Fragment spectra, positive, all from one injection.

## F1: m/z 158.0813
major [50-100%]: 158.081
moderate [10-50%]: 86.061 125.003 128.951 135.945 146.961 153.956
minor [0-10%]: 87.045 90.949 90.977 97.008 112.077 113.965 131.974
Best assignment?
Composition C7H12NO3+; not identified further. Another ion of the same compound would help confirm this. Eluted at 270 s.

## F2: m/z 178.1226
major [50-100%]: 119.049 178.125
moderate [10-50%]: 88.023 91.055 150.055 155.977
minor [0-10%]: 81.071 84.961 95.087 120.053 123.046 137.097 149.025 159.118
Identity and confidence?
Precursor loses C3H9N to 119.049. By mass alone: 95.087 C7H11+, 91.055 C7H7+. Commonly read as 91.055 (benzyl or tropylium), though other structures fit. Ranked ion formulas (unconfirmed): C11H16NO+ (score 0.14, explains 27%). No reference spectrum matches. Eluted at 270 s.

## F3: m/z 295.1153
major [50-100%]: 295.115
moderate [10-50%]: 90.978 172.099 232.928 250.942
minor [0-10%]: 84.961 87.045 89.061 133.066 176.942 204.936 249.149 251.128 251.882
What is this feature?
Best ion formula, uncertain: C13H20NaO6+. Another ion of the same compound would help confirm this. Eluted at 271 s.

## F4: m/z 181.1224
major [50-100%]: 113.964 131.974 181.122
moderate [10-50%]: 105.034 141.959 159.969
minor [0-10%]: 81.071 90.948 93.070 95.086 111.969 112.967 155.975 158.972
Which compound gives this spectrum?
Composition C11H17O2+; not identified further. This scan alone may not settle the call. Much of the strong signal is not assigned to this ion. Eluted at 271 s.

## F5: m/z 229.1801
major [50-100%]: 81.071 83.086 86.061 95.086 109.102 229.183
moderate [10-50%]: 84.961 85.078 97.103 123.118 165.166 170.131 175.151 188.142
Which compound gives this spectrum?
By mass alone: 123.118 C9H15+, 109.102 C8H13+, 95.086 C7H11+, 83.086 C6H11+, 81.071 C6H9+. No confident formula. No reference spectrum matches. Eluted at 271 s.

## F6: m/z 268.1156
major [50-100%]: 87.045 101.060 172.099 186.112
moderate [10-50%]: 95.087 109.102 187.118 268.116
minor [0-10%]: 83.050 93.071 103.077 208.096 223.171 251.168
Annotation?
Best ion formula, uncertain: C11H19NNaO5+. Another ion of the same compound would help confirm this. Confidence 0.78. Eluted at 274 s.
Assigned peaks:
- 83.050 = C5H7O+ (C6H12NNaO4 lost)
- 87.045 = C4H7O2+ (C7H12NNaO3 lost)
- 93.071 = C7H9+ (C4H10NNaO5 lost)
- 101.060 = C5H9O2+ (C6H10NNaO3 lost)
- 103.077 = C5H11O2+ (C6H8NNaO3 lost)
- 109.102 = C8H13+ (C3H6NNaO5 lost)
- 186.112 = C9H16NO3+ (C2H3NaO2 lost)
- 268.116 = C11H19NNaO5+ precursor

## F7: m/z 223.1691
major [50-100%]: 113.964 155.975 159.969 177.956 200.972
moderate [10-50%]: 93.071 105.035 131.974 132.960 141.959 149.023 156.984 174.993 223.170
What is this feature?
Best ion formula, uncertain: C14H23O2+. Much of the strong signal is not assigned to this ion. Eluted at 275 s.

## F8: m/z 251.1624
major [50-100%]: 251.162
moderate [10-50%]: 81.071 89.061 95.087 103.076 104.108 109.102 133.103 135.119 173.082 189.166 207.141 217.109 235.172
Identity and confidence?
Best ion formula, uncertain: C13H24NaO3+. Another ion of the same compound would help confirm this. Eluted at 276 s.

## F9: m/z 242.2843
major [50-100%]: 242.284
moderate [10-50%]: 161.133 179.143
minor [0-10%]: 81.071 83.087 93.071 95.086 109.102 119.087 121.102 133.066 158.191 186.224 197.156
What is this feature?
Best ion formula, uncertain: C16H36N+. Eluted at 278 s.

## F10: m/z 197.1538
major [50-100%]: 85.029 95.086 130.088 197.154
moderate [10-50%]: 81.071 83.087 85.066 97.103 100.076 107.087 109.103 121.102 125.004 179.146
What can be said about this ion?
Composition C12H21O2+; not identified further. Eluted at 284 s.

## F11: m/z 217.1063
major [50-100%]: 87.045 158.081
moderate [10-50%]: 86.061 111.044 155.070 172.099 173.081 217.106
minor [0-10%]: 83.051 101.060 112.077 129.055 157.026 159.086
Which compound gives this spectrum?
Best ion formula, uncertain: C10H17O5+. May be an in-source fragment. Eluted at 286 s.

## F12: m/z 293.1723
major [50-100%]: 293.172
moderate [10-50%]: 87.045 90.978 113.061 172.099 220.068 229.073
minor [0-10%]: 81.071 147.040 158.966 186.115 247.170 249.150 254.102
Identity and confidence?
By mass alone: 81.071 C6H9+. No confident formula. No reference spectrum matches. Eluted at 287 s.

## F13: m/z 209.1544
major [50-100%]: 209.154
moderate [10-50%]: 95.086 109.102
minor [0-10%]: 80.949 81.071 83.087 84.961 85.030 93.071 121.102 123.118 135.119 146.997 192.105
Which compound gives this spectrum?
Composition C13H21O2+; not identified further. Eluted at 287 s.

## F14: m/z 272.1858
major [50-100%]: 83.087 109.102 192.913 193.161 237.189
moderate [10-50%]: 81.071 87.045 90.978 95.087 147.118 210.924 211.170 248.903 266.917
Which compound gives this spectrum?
Best ion formula, uncertain: C14H26NO4+. Much of the strong signal is not assigned to this ion. Eluted at 289 s.

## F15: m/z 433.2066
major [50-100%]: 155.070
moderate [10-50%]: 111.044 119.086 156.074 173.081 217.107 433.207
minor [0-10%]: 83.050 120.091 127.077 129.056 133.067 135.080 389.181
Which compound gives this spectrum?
Tentatively 1,4,7,14,17,20-hexaoxacyclohexacosane-8,13,21,26-tetrone, O=C1CCCCC(=O)OCCOCCOC(=O)CCCCC(=O)OCCOCCO1 (C20H32O10, [M+H]+). Class: Carboxylic acids and derivatives. Confidence 0.65. Eluted at 290 s.
Assigned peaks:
- 83.050 = C5H7O+
- 111.044 = C6H7O2+
- 119.086 = C9H11+
- 135.080 = C9H11O+
- 155.070 = C8H11O3+
- 173.081 = C8H13O4+
- 217.107 = C10H17O5+
- 389.181 = C18H29O9+ (C2H4O lost)
- 433.207 = C20H33O10+ precursor
Ranked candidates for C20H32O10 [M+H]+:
- 0.65 1,4,7,14,17,20-hexaoxacyclohexacosane-8,13,21,26-tetrone, O=C1CCCCC(=O)OCCOCCOC(=O)CCCCC(=O)OCCOCCO1
- 0.35 not listed

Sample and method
Organism or sample type: Zea mays
MS platform: Q-Exactive
Health: healthy
Method: Q-Exactive LC-MS/MS
Data set: 3D-Maize I
MassIVE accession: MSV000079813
